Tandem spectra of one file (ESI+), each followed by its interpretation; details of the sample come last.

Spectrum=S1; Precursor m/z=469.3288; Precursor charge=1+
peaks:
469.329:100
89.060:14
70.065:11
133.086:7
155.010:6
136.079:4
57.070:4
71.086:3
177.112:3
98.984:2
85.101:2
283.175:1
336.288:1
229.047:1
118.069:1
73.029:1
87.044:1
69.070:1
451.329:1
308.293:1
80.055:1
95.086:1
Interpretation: Fragments with one fitting formula: 89.060 C4H9O2+, 87.044 C4H7O2+, 85.101 C6H13+, 73.029 C3H5O2+, 71.086 C5H11+, 70.065 C4H8N+, 69.070 C5H9+, 57.070 C4H9+. Often a marker: 89.060 (polyethylene glycol unit), 70.065 (proline immonium); isomers are possible. Formula: undetermined. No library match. tR 5.5 min.

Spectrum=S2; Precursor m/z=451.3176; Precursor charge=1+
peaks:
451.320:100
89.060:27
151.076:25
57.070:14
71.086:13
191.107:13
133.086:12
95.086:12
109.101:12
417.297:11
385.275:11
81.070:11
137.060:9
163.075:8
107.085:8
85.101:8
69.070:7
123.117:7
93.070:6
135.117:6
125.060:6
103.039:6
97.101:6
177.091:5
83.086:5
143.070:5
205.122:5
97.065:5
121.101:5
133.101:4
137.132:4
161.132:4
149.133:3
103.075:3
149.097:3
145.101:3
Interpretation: Fragments with one fitting formula: 161.132 C12H17+, 149.133 C11H17+, 149.097 C10H13O+, 145.101 C11H13+, 137.132 C10H17+, 135.117 C10H15+, 133.101 C10H13+, 123.117 C9H15+, 121.101 C9H13+, 109.101 C8H13+, 107.085 C8H11+, 103.039 C4H7O3+, 97.101 C7H13+, 95.086 C7H11+, 93.070 C7H9+, 89.060 C4H9O2+, 85.101 C6H13+, 83.086 C6H11+, 81.070 C6H9+, 71.086 C5H11+, 69.070 C5H9+, 57.070 C4H9+. Often a marker: 89.060 (polyethylene glycol unit); isomers are possible. Formula: undetermined. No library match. tR 5.5 min.

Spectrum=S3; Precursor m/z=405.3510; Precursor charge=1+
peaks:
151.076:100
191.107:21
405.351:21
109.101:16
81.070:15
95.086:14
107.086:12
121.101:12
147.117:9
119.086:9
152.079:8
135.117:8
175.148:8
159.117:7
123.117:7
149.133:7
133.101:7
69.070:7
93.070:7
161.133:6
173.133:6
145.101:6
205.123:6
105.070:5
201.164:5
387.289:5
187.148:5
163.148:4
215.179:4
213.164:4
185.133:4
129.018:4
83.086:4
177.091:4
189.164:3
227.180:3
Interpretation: The ion is C30H45+. This scan alone may not settle the call. Much of the strong signal is not assigned to this ion. tR 5.5 min.

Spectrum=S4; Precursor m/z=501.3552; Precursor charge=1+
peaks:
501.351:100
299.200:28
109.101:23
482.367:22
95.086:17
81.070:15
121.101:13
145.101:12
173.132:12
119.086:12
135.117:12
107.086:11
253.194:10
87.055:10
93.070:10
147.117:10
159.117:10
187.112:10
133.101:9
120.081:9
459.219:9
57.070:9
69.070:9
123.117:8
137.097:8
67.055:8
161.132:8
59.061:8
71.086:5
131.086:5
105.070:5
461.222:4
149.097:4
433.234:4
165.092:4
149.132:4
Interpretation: Fragments with one fitting formula: 173.132 C13H17+, 161.132 C12H17+, 159.117 C12H15+, 149.132 C11H17+, 149.097 C10H13O+, 147.117 C11H15+, 145.101 C11H13+, 137.097 C9H13O+, 135.117 C10H15+, 133.101 C10H13+, 131.086 C10H11+, 123.117 C9H15+, 121.101 C9H13+, 120.081 C8H10N+, 119.086 C9H11+, 109.101 C8H13+, 107.086 C8H11+, 105.070 C8H9+, 95.086 C7H11+, 93.070 C7H9+, 87.055 C3H7N2O+, 81.070 C6H9+, 71.086 C5H11+, 69.070 C5H9+, 67.055 C5H7+, 59.061 C2H7N2+, 57.070 C4H9+. Often a marker: 120.081 (phenylalanine immonium); isomers are possible. Formula: undetermined. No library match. tR 5.5 min.

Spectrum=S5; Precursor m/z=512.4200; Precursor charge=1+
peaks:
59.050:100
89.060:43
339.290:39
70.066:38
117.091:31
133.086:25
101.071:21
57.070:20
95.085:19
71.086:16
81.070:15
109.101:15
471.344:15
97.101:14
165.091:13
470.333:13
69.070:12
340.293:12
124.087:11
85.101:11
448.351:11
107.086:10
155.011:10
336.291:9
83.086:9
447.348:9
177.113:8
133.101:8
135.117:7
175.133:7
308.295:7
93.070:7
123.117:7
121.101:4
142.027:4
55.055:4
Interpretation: Fragments with one fitting formula: 135.117 C10H15+, 133.101 C10H13+, 123.117 C9H15+, 109.101 C8H13+, 107.086 C8H11+, 101.071 C4H9N2O+, 97.101 C7H13+, 95.085 C7H11+, 93.070 C7H9+, 89.060 C4H9O2+, 85.101 C6H13+, 83.086 C6H11+, 81.070 C6H9+, 71.086 C5H11+, 70.066 C4H8N+, 69.070 C5H9+, 59.050 C3H7O+, 57.070 C4H9+. Often a marker: 89.060 (polyethylene glycol unit), 70.066 (proline immonium); isomers are possible. Formula: undetermined. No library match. tR 5.5 min.

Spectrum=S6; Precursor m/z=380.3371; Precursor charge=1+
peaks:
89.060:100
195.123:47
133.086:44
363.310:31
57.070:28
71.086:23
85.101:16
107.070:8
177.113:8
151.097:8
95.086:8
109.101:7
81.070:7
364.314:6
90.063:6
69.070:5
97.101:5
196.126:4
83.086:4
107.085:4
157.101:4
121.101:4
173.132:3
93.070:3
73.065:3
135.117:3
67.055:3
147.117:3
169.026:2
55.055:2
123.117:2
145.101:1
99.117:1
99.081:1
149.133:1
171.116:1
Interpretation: [M+NH4]+ of C20H42O5; probably 3,6,9,12-Tetraoxatetracosan-1-ol, CCCCCCCCCCCCOCCOCCOCCOCCO or a near isomer. Estimated probability 0.79. tR 5.5 min.
Annotated peaks: 57.070 C4H9+; 69.070 C5H9+; 71.086 C5H11+; 81.070 C6H9+; 83.086 C6H11+; 85.101 C6H13+; 95.086 C7H11+; 97.101 C7H13+; 107.070 C4H11O3+; 109.101 C8H13+; 151.097 C6H15O4+; 195.123 C8H19O5+; 363.310 C20H43O5+
Chance of each structure for C20H42O5 [M+NH4]+: 3,6,9,12-Tetraoxatetracosan-1-ol, CCCCCCCCCCCCOCCOCCOCCOCCO, p=0.79; 2-[2-[2-[2-(3-methylundecoxy)ethoxy]ethoxy]ethoxy]ethanol, CCCCCCCCC(C)CCOCCOCCOCCOCCO, p=0.06; something else, p=0.15

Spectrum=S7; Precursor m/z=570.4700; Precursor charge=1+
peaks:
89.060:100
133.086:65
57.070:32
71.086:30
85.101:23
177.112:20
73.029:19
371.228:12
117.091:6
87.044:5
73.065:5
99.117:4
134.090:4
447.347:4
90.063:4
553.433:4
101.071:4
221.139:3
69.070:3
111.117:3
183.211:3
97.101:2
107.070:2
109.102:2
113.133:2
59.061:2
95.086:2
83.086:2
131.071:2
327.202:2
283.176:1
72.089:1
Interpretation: Best ion formula, uncertain: C33H64NO6+. This spectrum alone may not be enough to confirm it. Estimated probability 0.52. tR 5.5 min.
Annotated peaks: 57.070 C4H9+; 71.086 C5H11+; 73.029 C3H5O2+; 73.065 C4H9O+; 85.101 C6H13+; 87.044 C4H7O2+; 99.117 C7H15+; 117.091 C6H13O2+

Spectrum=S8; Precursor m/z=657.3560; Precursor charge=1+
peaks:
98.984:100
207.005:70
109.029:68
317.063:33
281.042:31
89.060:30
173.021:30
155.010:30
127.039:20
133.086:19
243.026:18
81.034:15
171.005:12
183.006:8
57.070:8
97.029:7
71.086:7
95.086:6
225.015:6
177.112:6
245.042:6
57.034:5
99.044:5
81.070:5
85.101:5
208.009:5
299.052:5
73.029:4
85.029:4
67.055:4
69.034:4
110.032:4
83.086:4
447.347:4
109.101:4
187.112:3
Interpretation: Fragments with one fitting formula: 95.086 C7H11+, 89.060 C4H9O2+, 81.070 C6H9+, 71.086 C5H11+, 57.070 C4H9+, 57.034 C3H5O+. Often a marker: 89.060 (polyethylene glycol unit); isomers are possible. Ranked ion formulas (unconfirmed): C37H54O8P+, score 0.29. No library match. tR 5.5 min.

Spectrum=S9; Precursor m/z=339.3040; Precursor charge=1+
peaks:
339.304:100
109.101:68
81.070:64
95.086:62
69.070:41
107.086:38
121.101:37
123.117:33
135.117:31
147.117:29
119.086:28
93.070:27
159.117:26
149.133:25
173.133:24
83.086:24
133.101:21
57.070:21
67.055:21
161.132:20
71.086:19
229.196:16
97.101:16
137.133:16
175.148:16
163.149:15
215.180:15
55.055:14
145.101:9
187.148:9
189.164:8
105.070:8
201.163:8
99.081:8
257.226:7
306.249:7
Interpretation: Best ion formula, uncertain: C25H39+. Estimated probability 0.58. tR 5.5 min.
Annotated peaks: 55.055 C4H7+; 57.070 C4H9+; 67.055 C5H7+; 69.070 C5H9+; 71.086 C5H11+; 81.070 C6H9+; 83.086 C6H11+; 93.070 C7H9+; 95.086 C7H11+; 97.101 C7H13+; 105.070 C8H9+; 107.086 C8H11+; 109.101 C8H13+; 119.086 C9H11+; 121.101 C9H13+; 123.117 C9H15+; 133.101 C10H13+; 135.117 C10H15+; 137.133 C10H17+; 145.101 C11H13+; 147.117 C11H15+; 149.133 C11H17+; 159.117 C12H15+; 161.132 C12H17+; 163.149 C12H19+; 173.133 C13H17+; 175.148 C13H19+; 187.148 C14H19+; 189.164 C14H21+; 201.163 C15H21+; 215.180 C16H23+; 229.196 C17H25+; 257.226 C19H29+; 339.304 precursor
Chance of each structure for C25H42O2 [M+H-2H2O]+: CC(=CCCC(C)C1CCC2(C)CC3(O)C(C)CCC3C(C)=CCC12)CO, p=0.11; CC(=CCCC(C)C1(O)CCC(C)=CCC=C(C)CCC=C(C)CC1)CO, p=0.04; something else, p=0.85

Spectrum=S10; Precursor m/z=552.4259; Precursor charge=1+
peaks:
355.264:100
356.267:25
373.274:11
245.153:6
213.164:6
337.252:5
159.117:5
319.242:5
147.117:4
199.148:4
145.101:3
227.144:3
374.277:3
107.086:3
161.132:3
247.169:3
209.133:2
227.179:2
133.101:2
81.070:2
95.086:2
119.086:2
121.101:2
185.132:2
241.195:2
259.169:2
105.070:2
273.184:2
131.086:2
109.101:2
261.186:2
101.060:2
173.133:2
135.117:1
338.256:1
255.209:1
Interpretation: The ion is C32H58NO6+. Much of the strong signal is not assigned to this ion. tR 5.5 min.

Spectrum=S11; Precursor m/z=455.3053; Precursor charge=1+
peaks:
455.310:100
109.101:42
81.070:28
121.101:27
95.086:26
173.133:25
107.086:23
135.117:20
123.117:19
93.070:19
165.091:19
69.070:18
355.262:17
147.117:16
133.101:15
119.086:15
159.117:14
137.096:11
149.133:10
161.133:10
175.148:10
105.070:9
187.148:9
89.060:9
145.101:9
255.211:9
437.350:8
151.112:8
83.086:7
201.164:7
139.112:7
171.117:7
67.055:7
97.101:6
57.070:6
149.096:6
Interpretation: Fragments with one fitting formula: 173.133 C13H17+, 171.117 C13H15+, 161.133 C12H17+, 159.117 C12H15+, 149.133 C11H17+, 147.117 C11H15+, 145.101 C11H13+, 135.117 C10H15+, 133.101 C10H13+, 123.117 C9H15+, 121.101 C9H13+, 119.086 C9H11+, 109.101 C8H13+, 107.086 C8H11+, 105.070 C8H9+, 97.101 C7H13+, 95.086 C7H11+, 93.070 C7H9+, 89.060 C4H9O2+, 83.086 C6H11+, 81.070 C6H9+, 69.070 C5H9+, 67.055 C5H7+, 57.070 C4H9+. Often a marker: 89.060 (polyethylene glycol unit); isomers are possible. Formula: undetermined. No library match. tR 5.5 min.

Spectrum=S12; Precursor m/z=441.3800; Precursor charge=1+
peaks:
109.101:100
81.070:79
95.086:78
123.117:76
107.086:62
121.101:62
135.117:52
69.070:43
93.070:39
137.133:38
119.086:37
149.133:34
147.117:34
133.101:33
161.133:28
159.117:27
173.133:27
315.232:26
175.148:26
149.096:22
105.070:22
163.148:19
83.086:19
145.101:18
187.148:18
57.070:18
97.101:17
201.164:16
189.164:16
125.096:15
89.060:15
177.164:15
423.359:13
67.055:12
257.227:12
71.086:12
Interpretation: Fragments with one fitting formula: 173.133 C13H17+, 163.148 C12H19+, 161.133 C12H17+, 159.117 C12H15+, 149.133 C11H17+, 147.117 C11H15+, 145.101 C11H13+, 137.133 C10H17+, 135.117 C10H15+, 133.101 C10H13+, 123.117 C9H15+, 121.101 C9H13+, 119.086 C9H11+, 109.101 C8H13+, 107.086 C8H11+, 105.070 C8H9+, 97.101 C7H13+, 95.086 C7H11+, 93.070 C7H9+, 89.060 C4H9O2+, 83.086 C6H11+, 81.070 C6H9+, 71.086 C5H11+, 69.070 C5H9+, 67.055 C5H7+, 57.070 C4H9+. Often a marker: 89.060 (polyethylene glycol unit); isomers are possible. Ranked ion formulas (unconfirmed): C24H49N4O3+, score 0.22. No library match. tR 5.5 min.

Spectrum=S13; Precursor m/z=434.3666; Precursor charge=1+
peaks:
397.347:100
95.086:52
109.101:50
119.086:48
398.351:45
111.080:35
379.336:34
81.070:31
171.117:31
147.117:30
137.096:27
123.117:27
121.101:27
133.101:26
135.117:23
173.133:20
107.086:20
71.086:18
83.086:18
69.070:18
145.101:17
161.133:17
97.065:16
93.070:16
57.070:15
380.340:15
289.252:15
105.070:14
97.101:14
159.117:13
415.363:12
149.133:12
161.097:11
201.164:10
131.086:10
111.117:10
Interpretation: Fragments with one fitting formula: 173.133 C13H17+, 171.117 C13H15+, 161.133 C12H17+, 159.117 C12H15+, 149.133 C11H17+, 147.117 C11H15+, 145.101 C11H13+, 135.117 C10H15+, 133.101 C10H13+, 131.086 C10H11+, 123.117 C9H15+, 121.101 C9H13+, 119.086 C9H11+, 111.117 C8H15+, 109.101 C8H13+, 107.086 C8H11+, 105.070 C8H9+, 97.101 C7H13+, 95.086 C7H11+, 93.070 C7H9+, 83.086 C6H11+, 81.070 C6H9+, 71.086 C5H11+, 69.070 C5H9+, 57.070 C4H9+. Formula: undetermined. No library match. tR 5.5 min.

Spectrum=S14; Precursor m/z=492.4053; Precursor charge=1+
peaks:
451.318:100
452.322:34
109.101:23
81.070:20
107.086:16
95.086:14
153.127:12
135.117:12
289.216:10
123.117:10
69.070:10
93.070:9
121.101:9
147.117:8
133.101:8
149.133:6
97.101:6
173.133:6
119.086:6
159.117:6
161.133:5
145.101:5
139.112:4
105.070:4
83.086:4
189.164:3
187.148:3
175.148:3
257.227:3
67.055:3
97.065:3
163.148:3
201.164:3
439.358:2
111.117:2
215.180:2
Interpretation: C30H54NO4+; most likely C30H50O4 as [M+NH4]+. No structure assigned. Much of the strong signal is not assigned to this ion. tR 5.6 min.

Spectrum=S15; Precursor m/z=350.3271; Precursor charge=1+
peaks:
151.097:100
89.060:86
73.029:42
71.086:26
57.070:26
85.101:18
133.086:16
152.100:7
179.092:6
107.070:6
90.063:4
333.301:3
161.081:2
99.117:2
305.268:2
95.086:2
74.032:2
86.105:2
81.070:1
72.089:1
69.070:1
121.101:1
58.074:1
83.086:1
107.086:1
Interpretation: Tentatively 2-[2-(2-tridecoxyethoxy)ethoxy]ethanol, CCCCCCCCCCCCCOCCOCCOCCO or a related isomer (C19H40O4, [M+NH4]+). Likely class: Organooxygen compounds. Estimated probability 0.64. tR 5.6 min.
Annotated peaks: 57.070 C4H9+; 71.086 C5H11+; 73.029 C3H5O2+; 85.101 C6H13+; 107.070 C4H11O3+; 151.097 C6H15O4+
Chance of each structure for C19H40O4 [M+NH4]+: 2-[2-(2-tridecoxyethoxy)ethoxy]ethanol, CCCCCCCCCCCCCOCCOCCOCCO, p=0.64; 2-[2-[2-(11-methyldodecoxy)ethoxy]ethoxy]ethanol, CC(C)CCCCCCCCCCOCCOCCOCCO, p=0.03; something else, p=0.33

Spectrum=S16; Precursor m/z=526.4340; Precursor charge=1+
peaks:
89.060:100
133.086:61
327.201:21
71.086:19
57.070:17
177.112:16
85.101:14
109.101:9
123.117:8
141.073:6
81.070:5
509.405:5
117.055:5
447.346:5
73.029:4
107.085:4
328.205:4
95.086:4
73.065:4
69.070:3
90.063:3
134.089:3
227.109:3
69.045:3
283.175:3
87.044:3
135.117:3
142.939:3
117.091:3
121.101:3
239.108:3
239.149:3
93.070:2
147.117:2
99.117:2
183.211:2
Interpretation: Tentatively CCCCCCCCCCCCCOCCOCCOCCOCCOCCOCCOCCO or a related isomer (C27H56O8, [M+NH4]+). Likely class: Organooxygen compounds. Estimated probability 0.67. tR 5.6 min.
Annotated peaks: 57.070 C4H9+; 71.086 C5H11+; 73.029 C3H5O2+; 81.070 C6H9+; 85.101 C6H13+; 107.085 C8H11+; 109.101 C8H13+; 117.055 C5H9O3+; 123.117 C9H15+; 327.201 C14H31O8+; 509.405 C27H57O8+
Chance of each structure for C27H56O8 [M+NH4]+: CCCCCCCCCCCCCOCCOCCOCCOCCOCCOCCOCCO, p=0.67; CC(C)CCCCCCCCCCOCCOCCOCCOCCOCCOCCOCCO, p=0.04; something else, p=0.29

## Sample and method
Organism or sample type: Rattus norvegicus
Acquired on: Q Exactive
Study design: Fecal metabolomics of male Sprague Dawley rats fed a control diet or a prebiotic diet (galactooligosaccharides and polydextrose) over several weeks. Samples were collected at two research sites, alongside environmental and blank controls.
Material: feces
Data set: ONR RatStudy
Repository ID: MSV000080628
